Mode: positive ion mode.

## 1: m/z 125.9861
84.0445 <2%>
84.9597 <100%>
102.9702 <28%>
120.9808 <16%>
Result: Reads as calcium adduct ion (CaC3H4NO2+). tR 101 s.

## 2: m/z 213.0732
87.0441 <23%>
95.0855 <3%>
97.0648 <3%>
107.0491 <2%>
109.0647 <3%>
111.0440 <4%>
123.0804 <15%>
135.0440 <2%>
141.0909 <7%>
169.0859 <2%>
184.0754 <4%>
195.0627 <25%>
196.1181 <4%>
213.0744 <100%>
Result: Ion C8H14NaO5+, likely [M+Na]+ of C8H14O5; structure open. This scan alone may not settle the call. tR 102 s.
Peak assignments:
87.0441 C4H7O2+
95.0855 C7H11+
97.0648 C6H9O+
107.0491 C7H7O+
109.0647 C7H9O+
111.0440 C6H7O2+
135.0440 C8H7O2+
195.0627 C8H12NaO4+
213.0744 precursor

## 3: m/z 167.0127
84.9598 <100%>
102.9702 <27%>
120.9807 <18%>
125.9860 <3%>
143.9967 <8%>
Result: Reads as inorganic or metal-containing ion. tR 103 s.

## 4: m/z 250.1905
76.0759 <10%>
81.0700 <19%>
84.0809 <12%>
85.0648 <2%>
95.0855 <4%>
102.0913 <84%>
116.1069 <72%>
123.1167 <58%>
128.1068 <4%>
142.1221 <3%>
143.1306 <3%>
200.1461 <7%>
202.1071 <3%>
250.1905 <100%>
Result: Low-mass fragments fit 123.1167 C9H15+, 116.1069 C6H14NO+, 102.0913 C5H12NO+, 84.0809 C5H10N+, 81.0700 C6H9+, 76.0759 C3H10NO+. Formula candidates: C14H24N3O+ 0.32. tR 105 s.

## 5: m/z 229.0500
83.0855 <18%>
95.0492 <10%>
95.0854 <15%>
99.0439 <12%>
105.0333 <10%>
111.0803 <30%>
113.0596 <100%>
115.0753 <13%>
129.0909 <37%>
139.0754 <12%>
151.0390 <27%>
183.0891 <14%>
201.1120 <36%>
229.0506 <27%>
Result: Unknown. tR 110 s.

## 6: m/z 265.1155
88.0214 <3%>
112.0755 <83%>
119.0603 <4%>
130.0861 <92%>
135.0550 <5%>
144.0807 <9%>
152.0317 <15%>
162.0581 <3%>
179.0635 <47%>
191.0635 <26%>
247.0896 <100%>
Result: Ion formula probably C11H18N2NaO4+. This scan alone may not settle the call. tR 110 s.
Candidates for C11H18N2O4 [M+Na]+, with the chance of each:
Pyroglutamylleucine, CC(C)CC(NC(=O)C1CCC(=O)N1)C(=O)O, p=10%
something else, p=90%
Peak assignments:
112.0755 C6H10NO+
119.0603 C7H7N2+
130.0861 C6H12NO2+
135.0550 C7H7N2O+
144.0807 C10H10N+
152.0317 C5H7NNaO3+

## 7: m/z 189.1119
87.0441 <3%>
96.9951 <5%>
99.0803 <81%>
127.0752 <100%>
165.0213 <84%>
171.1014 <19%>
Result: Ion C9H17O4+, likely [M+H]+ of C9H16O4; structure open. tR 111 s.
Peak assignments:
99.0803 C6H11O+
127.0752 C7H11O2+
171.1014 C9H15O3+

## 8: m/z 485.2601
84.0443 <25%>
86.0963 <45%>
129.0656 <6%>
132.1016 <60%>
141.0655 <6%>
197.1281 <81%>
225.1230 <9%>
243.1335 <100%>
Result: Ion formula probably C22H37N4O8+. tR 111 s.
Peak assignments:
84.0443 C4H6NO+
86.0963 C5H12N+
129.0656 C5H9N2O2+
132.1016 C6H14NO2+
141.0655 C6H9N2O2+
197.1281 C10H17N2O2+
225.1230 C11H17N2O3+
243.1335 C11H19N2O4+

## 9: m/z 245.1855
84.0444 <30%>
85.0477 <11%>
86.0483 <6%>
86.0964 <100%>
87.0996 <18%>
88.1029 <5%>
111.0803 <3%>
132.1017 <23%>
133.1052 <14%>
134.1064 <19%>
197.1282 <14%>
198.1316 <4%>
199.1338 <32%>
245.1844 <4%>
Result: Likely Leucylleucine, CC(C)CC(N)C(=O)NC(CC(C)C)C(=O)O or a close isomer (C12H24N2O3, [M+H]+). tR 112 s.
Candidates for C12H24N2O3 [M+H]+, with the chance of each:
Leucylleucine, CC(C)CC(N)C(=O)NC(CC(C)C)C(=O)O, p=23%
H-Leu-Ile-OH, CCC(C)C(NC(=O)C(N)CC(C)C)C(=O)O, p=11%
H-Ile-Leu-OH, CCC(C)C(N)C(=O)NC(CC(C)C)C(=O)O, p=6%
Isoleucylisoleucine, CCC(C)C(N)C(=O)NC(C(=O)O)C(C)CC, p=3%
something else, p=57%
Peak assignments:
84.0444 C4H6NO+
86.0964 C5H12N+
132.1017 C6H14NO2+
197.1282 C10H17N2O2+
245.1844 precursor

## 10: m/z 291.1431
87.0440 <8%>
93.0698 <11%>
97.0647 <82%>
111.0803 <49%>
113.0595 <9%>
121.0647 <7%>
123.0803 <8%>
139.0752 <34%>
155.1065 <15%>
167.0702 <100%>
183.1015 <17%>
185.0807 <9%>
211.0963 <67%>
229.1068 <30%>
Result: Ion formula probably C13H23O7+. Another ion of the same compound would help confirm this. tR 112 s.
Peak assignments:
87.0440 C4H7O2+
93.0698 C7H9+
97.0647 C6H9O+
111.0803 C7H11O+
113.0595 C6H9O2+
121.0647 C8H9O+
123.0803 C8H11O+
139.0752 C8H11O2+
155.1065 C9H15O2+
183.1015 C10H15O3+
185.0807 C9H13O4+
211.0963 C11H15O4+
229.1068 C11H17O5+

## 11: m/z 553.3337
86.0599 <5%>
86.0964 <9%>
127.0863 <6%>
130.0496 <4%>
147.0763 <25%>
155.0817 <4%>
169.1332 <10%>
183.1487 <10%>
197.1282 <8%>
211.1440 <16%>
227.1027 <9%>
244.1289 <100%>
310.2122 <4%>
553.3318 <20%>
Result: [M+H]+ of C26H44N6O7; a weak lead is CC(C)CC(N)C(=O)N1CCCC1C(=O)NC(C(=O)N1CCCC1C(=O)NC(CCC(N)=O)C(=O)O)C(C)C or something close to it. tR 113 s.
Candidates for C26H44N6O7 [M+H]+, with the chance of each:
CC(C)CC(N)C(=O)N1CCCC1C(=O)NC(C(=O)N1CCCC1C(=O)NC(CCC(N)=O)C(=O)O)C(C)C, p=26%
CCC(C)C(N)C(=O)N1CCCC1C(=O)NC(C(=O)N1CCCC1C(=O)NC(CCC(N)=O)C(=O)O)C(C)C (in silico), p=4%
something else, p=70%
Peak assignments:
86.0599 C4H8NO+
86.0964 C5H12N+
127.0863 C6H11N2O+
147.0763 C5H11N2O3+
155.0817 C7H11N2O2+
169.1332 C9H17N2O+
183.1487 C10H19N2O+
197.1282 C10H17N2O2+
211.1440 C11H19N2O2+
227.1027 C10H15N2O4+
244.1289 C10H18N3O4+
310.2122 C16H28N3O3+
553.3318 precursor

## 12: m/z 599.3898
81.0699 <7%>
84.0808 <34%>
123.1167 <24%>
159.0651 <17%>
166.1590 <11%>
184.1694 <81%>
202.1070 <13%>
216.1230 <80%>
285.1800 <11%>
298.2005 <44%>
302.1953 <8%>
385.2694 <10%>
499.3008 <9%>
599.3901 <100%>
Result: Ion formula probably C31H55N2O9+. tR 117 s.
Peak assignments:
81.0699 C6H9+
84.0808 C5H10N+
123.1167 C9H15+
159.0651 C7H11O4+
166.1590 C11H20N+
184.1694 C11H22NO+
202.1070 C9H16NO4+
216.1230 C10H18NO4+
285.1800 C14H25N2O4+
298.2005 C16H28NO4+
302.1953 C15H28NO5+
385.2694 C20H37N2O5+
499.3008 C25H43N2O8+
599.3901 precursor

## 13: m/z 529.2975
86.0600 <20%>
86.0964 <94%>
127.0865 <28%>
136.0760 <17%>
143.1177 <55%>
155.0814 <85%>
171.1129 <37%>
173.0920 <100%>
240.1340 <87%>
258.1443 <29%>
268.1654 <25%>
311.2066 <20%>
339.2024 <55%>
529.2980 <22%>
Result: Low-mass fragments fit 173.0920 C7H13N2O3+, 171.1129 C8H15N2O2+, 155.0814 C7H11N2O2+, 143.1177 C7H15N2O+, 136.0760 C8H10NO+, 127.0865 C6H11N2O+, 86.0964 C5H12N+, 86.0600 C4H8NO+. Possible markers: 136.0760 (tyrosine immonium), 86.0964 (leucine or isoleucine immonium). Formula candidates: C23H41N6O8+ 0.39. tR 118 s.

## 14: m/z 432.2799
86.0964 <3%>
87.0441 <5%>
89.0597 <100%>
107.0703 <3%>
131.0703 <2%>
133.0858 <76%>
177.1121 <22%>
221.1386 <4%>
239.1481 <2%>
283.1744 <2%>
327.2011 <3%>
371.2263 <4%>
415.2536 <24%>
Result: Likely Nonaethylene glycol, OCCOCCOCCOCCOCCOCCOCCOCCOCCO (C18H38O10, [M+NH4]+). Class: Organooxygen compounds. tR 123 s.
Candidates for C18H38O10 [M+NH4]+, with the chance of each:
Nonaethylene glycol, OCCOCCOCCOCCOCCOCCOCCOCCOCCO, p=88%
something else, p=12%
Peak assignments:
87.0441 C4H7O2+
89.0597 C4H9O2+ (piece *CCOCCO)
133.0858 C6H13O3+ (piece *CCOCCOCCO)
177.1121 C8H17O4+ (piece *CCOCCOCCOCCO)
415.2536 C18H39O10+

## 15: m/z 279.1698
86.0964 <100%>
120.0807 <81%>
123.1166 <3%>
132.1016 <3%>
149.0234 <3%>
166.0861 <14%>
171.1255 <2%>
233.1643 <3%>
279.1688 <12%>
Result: [M+H]+ of C15H22N2O3; a weak lead is H-Leu-Phe-OH, CC(C)CC(N)C(=O)NC(Cc1ccccc1)C(=O)O or something close to it. tR 128 s.
Candidates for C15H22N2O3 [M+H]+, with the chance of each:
H-Leu-Phe-OH, CC(C)CC(N)C(=O)NC(Cc1ccccc1)C(=O)O, p=53%
H-Ile-Phe, CCC(C)C(N)C(=O)NC(Cc1ccccc1)C(=O)O, p=6%
something else, p=41%
Peak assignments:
86.0964 C5H12N+
120.0807 C8H10N+
166.0861 C9H12NO2+
279.1688 precursor

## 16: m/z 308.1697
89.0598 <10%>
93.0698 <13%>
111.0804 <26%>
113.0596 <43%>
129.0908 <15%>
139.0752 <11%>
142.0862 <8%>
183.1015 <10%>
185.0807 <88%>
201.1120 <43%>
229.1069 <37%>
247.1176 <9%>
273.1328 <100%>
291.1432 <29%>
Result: Ion formula probably C13H26NO7+. This scan alone may not settle the call. tR 129 s.
Peak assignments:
89.0598 C4H9O2+
93.0698 C7H9+
111.0804 C7H11O+
113.0596 C6H9O2+
129.0908 C7H13O2+
139.0752 C8H11O2+
183.1015 C10H15O3+
201.1120 C10H17O4+
229.1069 C11H17O5+
247.1176 C11H19O6+
273.1328 C13H21O6+
291.1432 C13H23O7+

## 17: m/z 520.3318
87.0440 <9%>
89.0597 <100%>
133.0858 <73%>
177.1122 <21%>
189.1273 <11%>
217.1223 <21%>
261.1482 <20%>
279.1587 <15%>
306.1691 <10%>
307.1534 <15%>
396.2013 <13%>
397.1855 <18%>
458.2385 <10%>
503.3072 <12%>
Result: Likely undecaethylene glycol, OCCOCCOCCOCCOCCOCCOCCOCCOCCOCCOCCO (C22H46O12, [M+NH4]+). tR 133 s.
Candidates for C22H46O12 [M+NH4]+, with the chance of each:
undecaethylene glycol, OCCOCCOCCOCCOCCOCCOCCOCCOCCOCCOCCO, p=83%
CCOC(O)COCCOCCOCCOCCOCCOCCOCCOCCOCCO, p=7%
something else, p=10%
Peak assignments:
87.0440 C4H7O2+
89.0597 C4H9O2+ (piece *CCOCCO)
133.0858 C6H13O3+ (piece *CCOCCOCCO)
177.1122 C8H17O4+ (piece *CCOCCOCCOCCO)
189.1273 C13H17O+
217.1223 C14H17O2+
261.1482 C16H21O3+
279.1587 C16H23O4+
503.3072 C22H47O12+

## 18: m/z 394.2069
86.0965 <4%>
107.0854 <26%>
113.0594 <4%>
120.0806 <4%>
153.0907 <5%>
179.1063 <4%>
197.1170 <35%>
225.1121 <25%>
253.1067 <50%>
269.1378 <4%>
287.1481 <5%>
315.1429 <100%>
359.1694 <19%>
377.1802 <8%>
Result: Precursor loses H2O + NH3 to 359.1694. Formula candidates: C17H32NO9+ 0.83. If right, neutral C17H28O9, [M+NH4]+. Assuming C17H32NO9+: assigned ions: 377.1802 C17H29O9+, 359.1694 C17H27O8+, 315.1429 C15H23O7+, 287.1481 C14H23O6+, 197.1170 C11H17O3+, 179.1063 C11H15O2+, 153.0907 C9H13O2+, 107.0854 C8H11+. tR 135 s.

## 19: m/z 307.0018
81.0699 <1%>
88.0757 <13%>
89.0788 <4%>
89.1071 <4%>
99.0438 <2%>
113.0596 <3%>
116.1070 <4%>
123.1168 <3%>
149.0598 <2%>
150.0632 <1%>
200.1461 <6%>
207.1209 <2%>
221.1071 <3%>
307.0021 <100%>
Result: Ion formula C10H9ClN4NaO2S+; adduct and structure open. Another ion of the same compound would help confirm this. tR 136 s.

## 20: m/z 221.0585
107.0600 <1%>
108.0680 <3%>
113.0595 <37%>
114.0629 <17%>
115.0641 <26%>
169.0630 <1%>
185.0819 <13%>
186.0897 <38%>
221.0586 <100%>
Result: Ion formula probably C10H10ClN4+. tR 136 s.

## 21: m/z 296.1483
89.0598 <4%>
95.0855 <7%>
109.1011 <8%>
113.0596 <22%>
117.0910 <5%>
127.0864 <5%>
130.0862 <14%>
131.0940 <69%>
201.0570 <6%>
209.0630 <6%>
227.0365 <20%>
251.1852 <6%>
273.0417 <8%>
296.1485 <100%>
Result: Ion formula probably C15H22NO5+. This scan alone may not settle the call. tR 140 s.
Peak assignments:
89.0598 C4H9O2+
95.0855 C7H11+
109.1011 C8H13+
113.0596 C6H9O2+
117.0910 C6H13O2+
130.0862 C6H12NO2+
296.1485 precursor

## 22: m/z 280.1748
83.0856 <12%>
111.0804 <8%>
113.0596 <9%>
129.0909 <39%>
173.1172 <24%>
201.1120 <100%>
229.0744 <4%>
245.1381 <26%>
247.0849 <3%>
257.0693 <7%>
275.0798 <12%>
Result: Ion formula probably C12H26NO6+. tR 141 s.
Candidates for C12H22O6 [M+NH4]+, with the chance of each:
bis(2-hydroxyethyl) octanedioate, O=C(CCCCCCC(=O)OCCO)OCCO, p=12%
bis(2-hydroxyethyl) 2-butan-2-ylbutanedioate, CCC(C)C(CC(=O)OCCO)C(=O)OCCO, p=8%
something else, p=80%
Peak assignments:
83.0856 C6H11+
111.0804 C7H11O+
113.0596 C6H9O2+
129.0909 C7H13O2+
173.1172 C9H17O3+
201.1120 C10H17O4+
245.1381 C12H21O5+

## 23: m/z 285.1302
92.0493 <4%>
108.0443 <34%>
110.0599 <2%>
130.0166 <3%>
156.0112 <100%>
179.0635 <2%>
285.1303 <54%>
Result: Ion formula C12H22NaO6+; adduct and structure open. Another ion of the same compound would help confirm this. Much of the strong signal is not assigned to this ion. tR 142 s.

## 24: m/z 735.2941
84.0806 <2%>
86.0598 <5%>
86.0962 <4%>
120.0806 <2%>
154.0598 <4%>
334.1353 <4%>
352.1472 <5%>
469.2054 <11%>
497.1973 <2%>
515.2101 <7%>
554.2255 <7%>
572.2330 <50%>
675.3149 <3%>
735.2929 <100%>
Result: Ion formula probably C34H44N6NaO11+. tR 146 s.
Peak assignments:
86.0598 C4H8NO+
86.0962 C5H12N+
735.2929 precursor

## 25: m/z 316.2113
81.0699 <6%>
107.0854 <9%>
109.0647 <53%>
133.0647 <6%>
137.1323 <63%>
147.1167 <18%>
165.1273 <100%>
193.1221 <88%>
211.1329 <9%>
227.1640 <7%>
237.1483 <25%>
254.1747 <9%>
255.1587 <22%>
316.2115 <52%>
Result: Ion formula C16H30NO5+; adduct and structure open. This scan alone may not settle the call. tR 146 s.
Peak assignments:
81.0699 C6H9+
107.0854 C8H11+
109.0647 C7H9O+
133.0647 C9H9O+
137.1323 C10H17+
147.1167 C11H15+
165.1273 C11H17O+
211.1329 C12H19O3+
227.1640 C13H23O3+
237.1483 C14H21O3+
254.1747 C14H24NO3+
255.1587 C14H23O4+
316.2115 precursor

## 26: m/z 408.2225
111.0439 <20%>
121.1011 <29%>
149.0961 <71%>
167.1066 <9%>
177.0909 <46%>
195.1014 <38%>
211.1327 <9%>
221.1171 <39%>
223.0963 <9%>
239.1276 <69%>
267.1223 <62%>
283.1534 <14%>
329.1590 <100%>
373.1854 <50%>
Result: [M+NH4]+ of C18H30O9; a weak lead is C=C(CC(C)(CC(C)(C)C(=O)OCCO)C(=O)OCCO)C(=O)OCCO or something close to it. tR 148 s.
Peak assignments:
111.0439 C6H7O2+
121.1011 C9H13+
149.0961 C10H13O+
167.1066 C10H15O2+
177.0909 C11H13O2+
195.1014 C11H15O3+
211.1327 C12H19O3+
221.1171 C13H17O3+
223.0963 C12H15O4+
283.1534 C15H23O5+
329.1590 C16H25O7+
373.1854 C18H29O8+

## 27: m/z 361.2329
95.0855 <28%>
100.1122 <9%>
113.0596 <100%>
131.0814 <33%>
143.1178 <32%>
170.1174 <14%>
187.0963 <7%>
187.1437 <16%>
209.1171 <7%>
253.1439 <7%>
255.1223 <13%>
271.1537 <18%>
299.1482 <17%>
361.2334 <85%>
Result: Low-mass fragments fit 170.1174 C9H16NO2+, 143.1178 C7H15N2O+, 131.0814 C5H11N2O2+, 113.0596 C6H9O2+, 100.1122 C6H14N+, 95.0855 C7H11+. Formula candidates: C17H33N2O6+ 0.45. tR 149 s.

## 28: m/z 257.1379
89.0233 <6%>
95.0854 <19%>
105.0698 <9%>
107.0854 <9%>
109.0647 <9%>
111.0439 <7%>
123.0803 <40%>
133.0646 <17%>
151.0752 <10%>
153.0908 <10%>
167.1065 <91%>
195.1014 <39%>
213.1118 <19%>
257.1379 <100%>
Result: Ion formula probably C13H21O5+. tR 150 s.
Peak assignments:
89.0233 C3H5O3+
95.0854 C7H11+
105.0698 C8H9+
107.0854 C8H11+
109.0647 C7H9O+
111.0439 C6H7O2+
123.0803 C8H11O+
133.0646 C9H9O+
151.0752 C9H11O2+
153.0908 C9H13O2+
167.1065 C10H15O2+
195.1014 C11H15O3+
213.1118 C11H17O4+
257.1379 precursor

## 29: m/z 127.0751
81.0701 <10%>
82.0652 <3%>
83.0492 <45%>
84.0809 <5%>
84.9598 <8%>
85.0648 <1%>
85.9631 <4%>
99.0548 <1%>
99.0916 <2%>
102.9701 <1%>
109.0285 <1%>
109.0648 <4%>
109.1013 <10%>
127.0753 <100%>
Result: Precursor loses CH2O2 to 81.0701. Low-mass fragments fit 109.0648 C7H9O+, 83.0492 C5H7O+, 82.0652 C5H8N+, 81.0701 C6H9+. tR 151 s.

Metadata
Organism: Homo sapiens
Acquired on: Q Exactive
Sample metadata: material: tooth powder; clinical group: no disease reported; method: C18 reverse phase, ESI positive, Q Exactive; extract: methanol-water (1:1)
Data set: phase2 1000 teeth
Keywords: Teeth, Stains
Accession: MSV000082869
